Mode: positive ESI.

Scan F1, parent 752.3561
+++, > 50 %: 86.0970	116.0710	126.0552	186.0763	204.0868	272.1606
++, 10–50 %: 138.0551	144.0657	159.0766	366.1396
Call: Ranked ion formulas (unconfirmed): C31H54N5O16+ (score 0.09, explains 94%). Small ions: 159.0766 C6H11N2O3+, 144.0657 C6H10NO3+, 138.0551 C7H8NO2+, 126.0552 C6H8NO2+, 116.0710 C5H10NO2+, 86.0970 C5H12N+. Retention 6.1 min.

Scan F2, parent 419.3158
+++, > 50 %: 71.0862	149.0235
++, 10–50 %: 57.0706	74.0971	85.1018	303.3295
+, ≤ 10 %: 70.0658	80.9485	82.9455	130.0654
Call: Tentative composition C26H43O4+. This spectrum alone may not be enough to confirm it. Retention 13.7 min.
Fragment ions: m/z 57.0706 C4H9+; m/z 71.0862 C5H11+; m/z 85.1018 C6H13+; m/z 149.0235 C8H5O3+

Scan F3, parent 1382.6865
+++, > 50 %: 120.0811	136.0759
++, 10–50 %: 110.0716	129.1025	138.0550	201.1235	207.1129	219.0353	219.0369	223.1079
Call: Small ions: 138.0550 C7H8NO2+, 136.0759 C8H10NO+, 129.1025 C6H13N2O+, 120.0811 C8H10N+, 110.0716 C5H8N3+. Retention 23.4 min.

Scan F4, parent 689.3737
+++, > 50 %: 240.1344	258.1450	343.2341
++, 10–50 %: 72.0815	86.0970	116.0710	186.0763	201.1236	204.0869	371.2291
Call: Small ions: 116.0710 C5H10NO2+, 86.0970 C5H12N+, 72.0815 C4H10N+. Retention 7.6 min.

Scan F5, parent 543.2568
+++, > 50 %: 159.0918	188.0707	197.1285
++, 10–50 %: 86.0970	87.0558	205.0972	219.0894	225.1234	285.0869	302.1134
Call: C26H35N6O7+; most likely C26H34N6O7 as [M+H]+. No structure assigned. Retention 14.8 min.
Fragment ions: m/z 86.0970 C5H12N+; m/z 87.0558 C3H7N2O+; m/z 159.0918 C10H11N2+; m/z 188.0707 C11H10NO2+; m/z 197.1285 C10H17N2O2+; m/z 205.0972 C11H13N2O2+; m/z 219.0894 C12H13NO3+•; m/z 225.1234 C11H17N2O3+; m/z 302.1134 C13H14N6O3+•

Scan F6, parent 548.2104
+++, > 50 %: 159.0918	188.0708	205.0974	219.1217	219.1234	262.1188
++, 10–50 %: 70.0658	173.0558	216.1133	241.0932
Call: Small ions: 173.0558 C6H9N2O4+, 159.0918 C10H11N2+, 70.0658 C4H8N+. Retention 7.5 min.

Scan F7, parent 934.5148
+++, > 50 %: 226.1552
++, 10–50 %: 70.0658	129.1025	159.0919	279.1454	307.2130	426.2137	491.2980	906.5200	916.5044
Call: Small ions: 159.0919 C10H11N2+, 129.1025 C6H13N2O+, 70.0658 C4H8N+. Retention 11.3 min.

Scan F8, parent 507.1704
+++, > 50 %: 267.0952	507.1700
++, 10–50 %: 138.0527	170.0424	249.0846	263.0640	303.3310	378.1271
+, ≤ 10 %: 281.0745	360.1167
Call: Ranked ion formulas (unconfirmed): C20H28N4NaO10+ (score 0.09, explains 84%). Retention 3.1 min.

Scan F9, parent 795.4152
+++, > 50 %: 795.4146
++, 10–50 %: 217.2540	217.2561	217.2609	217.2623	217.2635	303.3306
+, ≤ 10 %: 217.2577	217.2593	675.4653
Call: Not annotated. Retention 32.5 min.

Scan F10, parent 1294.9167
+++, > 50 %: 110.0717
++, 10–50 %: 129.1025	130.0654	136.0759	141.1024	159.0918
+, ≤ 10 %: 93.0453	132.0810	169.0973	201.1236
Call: Small ions: 159.0918 C10H11N2+, 141.1024 C7H13N2O+, 136.0759 C8H10NO+, 132.0810 C9H10N+, 130.0654 C9H8N+, 129.1025 C6H13N2O+, 110.0717 C5H8N3+, 93.0453 C5H5N2+. Retention 27.9 min.

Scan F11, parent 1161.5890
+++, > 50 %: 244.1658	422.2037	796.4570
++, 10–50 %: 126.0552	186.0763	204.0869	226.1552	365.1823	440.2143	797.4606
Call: Small ions: 126.0552 C6H8NO2+. Retention 8.8 min.

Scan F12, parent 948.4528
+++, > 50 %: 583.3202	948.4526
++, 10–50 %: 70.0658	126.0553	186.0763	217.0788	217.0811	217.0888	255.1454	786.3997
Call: Small ions: 126.0553 C6H8NO2+, 70.0658 C4H8N+. Retention 5.4 min.

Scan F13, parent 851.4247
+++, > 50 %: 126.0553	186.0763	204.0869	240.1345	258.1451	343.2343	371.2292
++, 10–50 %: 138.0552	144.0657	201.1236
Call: Small ions: 144.0657 C6H10NO3+, 138.0552 C7H8NO2+, 126.0553 C6H8NO2+. Retention 7.6 min.

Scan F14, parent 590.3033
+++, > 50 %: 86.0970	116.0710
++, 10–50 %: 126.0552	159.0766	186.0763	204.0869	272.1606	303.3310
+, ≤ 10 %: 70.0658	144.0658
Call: Ranked ion formulas (unconfirmed): C25H44N5O11+ (score 0.09, explains 87%). Small ions: 159.0766 C6H11N2O3+, 144.0658 C6H10NO3+, 126.0552 C6H8NO2+, 116.0710 C5H10NO2+, 86.0970 C5H12N+, 70.0658 C4H8N+. Retention 6.1 min.

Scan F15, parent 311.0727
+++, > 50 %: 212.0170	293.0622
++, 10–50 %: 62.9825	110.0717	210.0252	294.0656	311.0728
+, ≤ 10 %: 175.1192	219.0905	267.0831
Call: Ranked ion formulas (unconfirmed): C9H15N2O10+ (score 0.44, explains 67%). Mass differences fit H2O to 293.0622. Small ions: 110.0717 C5H8N3+. Retention 1.5 min.

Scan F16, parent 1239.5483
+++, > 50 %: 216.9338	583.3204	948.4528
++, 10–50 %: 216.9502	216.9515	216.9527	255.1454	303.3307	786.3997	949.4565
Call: No annotation. Retention 5.6 min.

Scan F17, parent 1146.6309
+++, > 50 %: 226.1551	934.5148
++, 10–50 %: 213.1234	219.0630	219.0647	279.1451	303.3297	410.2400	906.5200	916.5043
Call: C56H84N13O13+; most likely C56H83N13O13 as [M+H]+. No structure assigned. Retention 12.3 min.
Fragment ions: m/z 213.1234 C10H17N2O3+; m/z 219.0630 C8H7N6O2+; m/z 219.0647 C10H9N3O3+•; m/z 226.1551 C11H20N3O2+

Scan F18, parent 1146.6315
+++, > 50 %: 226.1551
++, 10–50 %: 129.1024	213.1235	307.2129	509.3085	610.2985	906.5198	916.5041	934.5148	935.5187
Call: C56H84N13O13+; most likely C56H83N13O13 as [M+H]+. No structure assigned. Retention 13.9 min.
Fragment ions: m/z 129.1024 C6H13N2O+; m/z 213.1235 C10H17N2O3+; m/z 226.1551 C11H20N3O2+

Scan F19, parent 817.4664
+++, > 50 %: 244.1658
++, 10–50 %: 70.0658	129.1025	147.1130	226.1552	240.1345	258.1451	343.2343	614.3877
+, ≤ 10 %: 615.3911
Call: Mass differences fit C8H13NO5 to 614.3877. Small ions: 147.1130 C6H15N2O2+, 129.1025 C6H13N2O+, 70.0658 C4H8N+. Retention 5.7 min.

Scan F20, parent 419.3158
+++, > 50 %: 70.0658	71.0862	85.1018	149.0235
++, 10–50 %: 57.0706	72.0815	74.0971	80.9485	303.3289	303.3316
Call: Small ions: 85.1018 C6H13+, 74.0971 C4H12N+, 72.0815 C4H10N+, 71.0862 C5H11+, 70.0658 C4H8N+, 57.0706 C4H9+. Retention 16.5 min.

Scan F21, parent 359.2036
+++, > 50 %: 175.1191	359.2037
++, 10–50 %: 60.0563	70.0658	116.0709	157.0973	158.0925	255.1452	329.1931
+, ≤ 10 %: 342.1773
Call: Tentatively Ser-Pro-Arg, NC(N)=NCCCC(NC(=O)C1CCCN1C(=O)C(N)CO)C(=O)O or a related isomer (C14H26N6O5, [M+H]+). Retention 5.9 min.
Fragment ions: m/z 70.0658 C4H8N+; m/z 116.0709 C5H10NO2+; m/z 157.0973 C7H13N2O2+; m/z 158.0925 C6H12N3O2+; m/z 175.1191 C6H15N4O2+; m/z 255.1452 C11H19N4O3+; m/z 329.1931 C13H25N6O4+; m/z 342.1773 C14H24N5O5+; m/z 359.2037 C14H27N6O5+ (precursor)
Ranked candidates for C14H26N6O5 [M+H]+: Ser-Pro-Arg, NC(N)=NCCCC(NC(=O)C1CCCN1C(=O)C(N)CO)C(=O)O (0.36); none of these (0.64)

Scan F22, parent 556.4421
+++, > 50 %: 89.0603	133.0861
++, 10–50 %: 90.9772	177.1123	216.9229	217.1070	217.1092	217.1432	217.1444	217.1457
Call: C28H62NO9+; most likely C28H58O9 as [M+NH4]+. No structure assigned. Retention 35.5 min.
Fragment ions: m/z 89.0603 C4H9O2+; m/z 133.0861 C6H13O3+; m/z 177.1123 C8H17O4+; m/z 217.1070 C10H17O5+; m/z 217.1444 C11H21O4+
Ranked candidates for C28H58O9 [M+NH4]+: Octaethylene glycol monododecyl ether, CCCCCCCCCCCCOCCOCCOCCOCCOCCOCCOCCOCCO (0.47); none of these (0.53)

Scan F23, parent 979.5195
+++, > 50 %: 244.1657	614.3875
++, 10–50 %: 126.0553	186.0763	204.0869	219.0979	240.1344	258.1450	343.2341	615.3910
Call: Small ions: 126.0553 C6H8NO2+. Retention 5.8 min.

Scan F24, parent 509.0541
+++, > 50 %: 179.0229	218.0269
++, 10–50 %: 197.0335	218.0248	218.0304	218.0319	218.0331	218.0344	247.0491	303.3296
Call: No confident match or formula. Retention 2.4 min.

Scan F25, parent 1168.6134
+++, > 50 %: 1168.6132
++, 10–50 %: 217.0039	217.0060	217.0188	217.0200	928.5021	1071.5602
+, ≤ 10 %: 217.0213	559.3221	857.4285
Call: C56H83N13NaO13+; most likely C56H83N13O13 as [M+Na]+. No structure assigned. This ion alone may not settle the call. Retention 13.6 min.
Fragment ions: m/z 217.0213 C5H5N4O6+; m/z 1071.5602 C51H76N12NaO12+; m/z 1168.6132 C56H83N13NaO13+ (precursor)

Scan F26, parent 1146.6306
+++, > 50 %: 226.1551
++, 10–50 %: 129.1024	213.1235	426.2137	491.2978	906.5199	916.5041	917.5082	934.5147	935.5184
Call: C56H84N13O13+; most likely C56H83N13O13 as [M+H]+. No structure assigned. Retention 11.2 min.
Fragment ions: m/z 129.1024 C6H13N2O+; m/z 213.1235 C10H17N2O3+; m/z 226.1551 C11H20N3O2+

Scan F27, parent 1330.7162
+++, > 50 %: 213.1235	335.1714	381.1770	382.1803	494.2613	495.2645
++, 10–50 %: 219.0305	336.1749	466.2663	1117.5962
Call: No annotation. Retention 17.6 min.

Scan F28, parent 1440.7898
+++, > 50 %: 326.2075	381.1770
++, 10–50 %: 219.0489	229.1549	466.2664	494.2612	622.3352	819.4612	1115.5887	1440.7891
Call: No annotation. Retention 19.2 min.

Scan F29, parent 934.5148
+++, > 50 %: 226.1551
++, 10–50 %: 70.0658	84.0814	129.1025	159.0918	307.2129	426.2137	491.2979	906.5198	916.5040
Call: Tentative composition C45H66N13O9+. The selected precursor is its M+2 isotope peak. Retention 13.4 min.

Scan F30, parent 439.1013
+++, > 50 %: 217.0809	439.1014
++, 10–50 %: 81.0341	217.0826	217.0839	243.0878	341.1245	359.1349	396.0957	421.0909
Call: C17H20N4O8P+; most likely C17H19N4O8P as [M+H]+. No structure assigned. Retention 5.9 min.
Fragment ions: m/z 81.0341 C5H5O+; m/z 217.0826 C8H13N2O5+; m/z 341.1245 C17H17N4O4+; m/z 359.1349 C17H19N4O5+; m/z 396.0957 C16H19N3O7P+; m/z 421.0909 C17H18N4O7P+; m/z 439.1014 C17H20N4O8P+ (precursor)
Ranked candidates: Cc1cc2nc3c(O)nc(=O)nc-3n(CC(O)C(O)C3COP(=O)(O)O3)c2cc1C as [M+H]+ (0.21); flavin mononucleotide, Cc1cc2nc3c(O)nc(=O)nc-3n(CC(O)C(O)C(O)COP(=O)(O)O)c2cc1C as [M+H-H2O]+ (0.08); none of these (0.71)

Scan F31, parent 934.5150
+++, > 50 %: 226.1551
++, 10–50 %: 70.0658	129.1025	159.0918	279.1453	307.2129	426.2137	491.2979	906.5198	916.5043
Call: Tentative composition C45H66N13O9+. The selected precursor is its M+2 isotope peak. Retention 13.9 min.

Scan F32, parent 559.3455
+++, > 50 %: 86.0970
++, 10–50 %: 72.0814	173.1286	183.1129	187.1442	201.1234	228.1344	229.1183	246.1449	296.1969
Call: C25H47N6O8+; most likely C25H46N6O8 as [M+H]+. No structure assigned. Retention 13.5 min.
Fragment ions: m/z 72.0814 C4H10N+; m/z 86.0970 C5H12N+; m/z 173.1286 C8H17N2O2+; m/z 183.1129 C9H15N2O2+; m/z 187.1442 C9H19N2O2+; m/z 201.1234 C9H17N2O3+; m/z 228.1344 C10H18N3O3+; m/z 229.1183 C10H17N2O4+; m/z 246.1449 C10H20N3O4+

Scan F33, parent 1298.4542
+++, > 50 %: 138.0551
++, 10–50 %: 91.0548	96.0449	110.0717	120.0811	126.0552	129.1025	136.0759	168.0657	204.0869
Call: Small ions: 138.0551 C7H8NO2+, 136.0759 C8H10NO+, 129.1025 C6H13N2O+, 126.0552 C6H8NO2+, 120.0811 C8H10N+, 110.0717 C5H8N3+, 96.0449 C5H6NO+, 91.0548 C7H7+. Retention 24.7 min.

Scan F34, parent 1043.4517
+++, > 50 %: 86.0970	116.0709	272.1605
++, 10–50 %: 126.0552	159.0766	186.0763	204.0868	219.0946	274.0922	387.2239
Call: Small ions: 159.0766 C6H11N2O3+, 126.0552 C6H8NO2+, 116.0709 C5H10NO2+, 86.0970 C5H12N+. Retention 6.1 min.

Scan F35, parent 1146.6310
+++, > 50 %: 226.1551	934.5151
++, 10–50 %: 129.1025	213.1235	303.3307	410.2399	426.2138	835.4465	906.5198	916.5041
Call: C56H84N13O13+; most likely C56H83N13O13 as [M+H]+. No structure assigned. Retention 13.2 min.
Fragment ions: m/z 129.1025 C6H13N2O+; m/z 213.1235 C10H17N2O3+; m/z 226.1551 C11H20N3O2+

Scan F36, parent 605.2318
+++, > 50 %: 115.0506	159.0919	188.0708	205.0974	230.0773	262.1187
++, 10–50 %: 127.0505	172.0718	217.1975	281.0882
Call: Small ions: 172.0718 C6H10N3O3+, 159.0919 C10H11N2+, 127.0505 C5H7N2O2+, 115.0506 C4H7N2O2+. Retention 7.5 min.

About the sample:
Species: Vipera
Instrument: Q Exactive HF
Preparation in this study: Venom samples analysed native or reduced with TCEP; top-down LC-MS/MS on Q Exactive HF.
Sample metadata: treatment: native (not reduced); material: venom
Dataset: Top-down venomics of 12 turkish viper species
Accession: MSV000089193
